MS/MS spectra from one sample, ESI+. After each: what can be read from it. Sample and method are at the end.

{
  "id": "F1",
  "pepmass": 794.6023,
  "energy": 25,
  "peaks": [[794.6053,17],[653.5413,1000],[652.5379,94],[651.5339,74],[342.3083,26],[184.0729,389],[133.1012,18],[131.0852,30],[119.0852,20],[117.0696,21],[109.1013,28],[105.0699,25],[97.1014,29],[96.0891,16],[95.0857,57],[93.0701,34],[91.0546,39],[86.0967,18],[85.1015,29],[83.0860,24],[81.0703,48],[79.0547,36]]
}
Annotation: Likely formula C46H84NO7P ([M+H]+, ion C46H85NO7P+). Class: Glycerophospholipids. A better scan would help confirm this. The spectrum may be mixed. Eluted at 597 s.
Annotated peaks: 794.6053 C46H85NO7P+ (precursor) | 184.0729 C5H15NO4P+ | 95.0857 C7H11+ | 81.0703 C6H9+

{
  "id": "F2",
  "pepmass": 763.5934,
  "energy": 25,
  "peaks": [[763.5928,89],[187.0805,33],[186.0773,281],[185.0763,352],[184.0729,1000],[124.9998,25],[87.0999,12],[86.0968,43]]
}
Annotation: Ion formula probably C41H84N2O8P+. Eluted at 597 s.
Annotated peaks: 763.5928 C41H84N2O8P+ (precursor) | 184.0729 C5H15NO4P+ | 86.0968 C5H12N+

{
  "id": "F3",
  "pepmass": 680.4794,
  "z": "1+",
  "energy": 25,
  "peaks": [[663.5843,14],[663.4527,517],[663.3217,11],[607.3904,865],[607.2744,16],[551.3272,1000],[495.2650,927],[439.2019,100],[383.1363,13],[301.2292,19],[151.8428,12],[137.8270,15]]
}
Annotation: [M+NH4]+ of C42H63O4P; probably Tris(2,4-di-tert-butylphenyl)phosphate, CC(C)(C)c1ccc(OP(=O)(Oc2ccc(C(C)(C)C)cc2C(C)(C)C)Oc2ccc(C(C)(C)C)cc2C(C)(C)C)c(C(C)(C)C)c1 or a near isomer. Class: Organic phosphoric acids and derivatives. Eluted at 600 s.
Chance of each structure for C42H63O4P [M+NH4]+: Tris(2,4-di-tert-butylphenyl)phosphate, CC(C)(C)c1ccc(OP(=O)(Oc2ccc(C(C)(C)C)cc2C(C)(C)C)Oc2ccc(C(C)(C)C)cc2C(C)(C)C)c(C(C)(C)C)c1 0.36 | tris(3,5-ditert-butylphenyl) phosphate, CC(C)(C)c1cc(OP(=O)(Oc2cc(C(C)(C)C)cc(C(C)(C)C)c2)Oc2cc(C(C)(C)C)cc(C(C)(C)C)c2)cc(C(C)(C)C)c1 0.04 | something else 0.60
Annotated peaks: 663.4527 C42H64O4P+ (loss of NH3) | 607.3904 C38H56O4P+ (loss of C4H11N) | 551.3272 C34H48O4P+ | 495.2650 C30H40O4P+

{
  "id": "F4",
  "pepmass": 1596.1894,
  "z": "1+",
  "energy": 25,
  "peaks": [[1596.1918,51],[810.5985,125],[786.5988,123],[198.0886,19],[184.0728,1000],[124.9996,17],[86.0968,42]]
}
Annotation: Ion formula probably C90H169N2O16P2+. Eluted at 599 s.
Annotated peaks: 1596.1918 C90H169N2O16P2+ (precursor) | 184.0728 C5H15NO4P+ | 86.0968 C5H12N+

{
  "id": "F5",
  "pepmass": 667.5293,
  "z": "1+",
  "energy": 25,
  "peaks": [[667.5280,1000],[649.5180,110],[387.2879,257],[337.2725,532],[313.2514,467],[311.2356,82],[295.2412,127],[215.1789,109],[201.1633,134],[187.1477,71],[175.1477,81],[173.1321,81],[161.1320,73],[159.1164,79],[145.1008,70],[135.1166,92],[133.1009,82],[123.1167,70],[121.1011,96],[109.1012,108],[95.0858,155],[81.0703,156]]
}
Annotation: Ion formula probably C43H71O5+. Class: Glycerolipids. Eluted at 597 s.
Annotated peaks: 667.5280 C43H71O5+ (precursor) | 649.5180 C43H69O4+ (loss of H2O) | 295.2412 C22H31+ | 215.1789 C16H23+ | 201.1633 C15H21+ | 187.1477 C14H19+ | 175.1477 C13H19+ | 173.1321 C13H17+ | 161.1320 C12H17+ | 159.1164 C12H15+ | 145.1008 C11H13+ | 135.1166 C10H15+ | 133.1009 C10H13+ | 123.1167 C9H15+ | 121.1011 C9H13+ | 109.1012 C8H13+ | 95.0858 C7H11+ | 81.0703 C6H9+

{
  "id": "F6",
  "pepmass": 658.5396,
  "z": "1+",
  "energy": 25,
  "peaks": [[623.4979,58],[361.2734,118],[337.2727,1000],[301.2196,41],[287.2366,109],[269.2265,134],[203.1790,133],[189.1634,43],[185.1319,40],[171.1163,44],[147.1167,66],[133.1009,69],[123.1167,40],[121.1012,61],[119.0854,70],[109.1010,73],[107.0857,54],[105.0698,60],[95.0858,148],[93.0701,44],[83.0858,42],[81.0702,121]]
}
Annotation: Ion formula C41H72NO5+; adduct and structure open. Eluted at 597 s.

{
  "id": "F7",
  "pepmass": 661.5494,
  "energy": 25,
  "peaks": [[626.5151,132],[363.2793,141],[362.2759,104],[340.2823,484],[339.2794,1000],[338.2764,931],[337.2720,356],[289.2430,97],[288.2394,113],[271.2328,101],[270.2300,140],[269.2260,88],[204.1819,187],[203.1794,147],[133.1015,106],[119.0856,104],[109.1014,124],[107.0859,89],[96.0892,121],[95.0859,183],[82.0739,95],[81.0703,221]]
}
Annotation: Ion formula probably C40H73N2O5+. Another ion of the same compound would help confirm this. Eluted at 597 s.

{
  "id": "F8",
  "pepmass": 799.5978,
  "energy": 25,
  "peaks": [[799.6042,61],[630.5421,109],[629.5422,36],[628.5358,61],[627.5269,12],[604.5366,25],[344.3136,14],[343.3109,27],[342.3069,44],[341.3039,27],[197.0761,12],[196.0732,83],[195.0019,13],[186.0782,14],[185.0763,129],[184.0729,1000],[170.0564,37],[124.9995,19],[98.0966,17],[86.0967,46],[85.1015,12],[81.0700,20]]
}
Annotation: A weak lead: PC 34:2, C42H80NO8P, [M+CH3CN+H]+. Another ion of the same compound would help confirm this. Eluted at 601 s.
Annotated peaks: 799.6042 C44H84N2O8P+ (precursor) | 196.0732 C6H15NO4P+ | 184.0729 C5H15NO4P+ | 86.0967 C5H12N+

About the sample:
Source: Mus musculus
Instrument: Thermo Q Exactive Plus Orbitrap
Treatment: 24 h fasting, no NAC
Method: positive mode, reversed phase C18
Material: liver
Genotype: wild type
This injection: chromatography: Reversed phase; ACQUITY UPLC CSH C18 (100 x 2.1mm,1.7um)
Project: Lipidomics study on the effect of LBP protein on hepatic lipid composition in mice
